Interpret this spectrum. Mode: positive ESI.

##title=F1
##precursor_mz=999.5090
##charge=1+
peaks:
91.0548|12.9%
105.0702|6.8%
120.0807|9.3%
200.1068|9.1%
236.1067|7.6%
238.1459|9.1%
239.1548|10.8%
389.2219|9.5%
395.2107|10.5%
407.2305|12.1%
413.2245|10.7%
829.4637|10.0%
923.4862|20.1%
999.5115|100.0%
Low-mass fragments fit 120.0807 C8H10N+, 105.0702 C8H9+, 91.0548 C7H7+. Often a marker: 120.0807 (phenylalanine immonium), 91.0548 (benzyl or tropylium); isomers are possible. No confident formula. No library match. Retention 4.3 min.

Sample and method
Organism or sample type: Solanum tuberosum
Instrument: Orbitrap
Run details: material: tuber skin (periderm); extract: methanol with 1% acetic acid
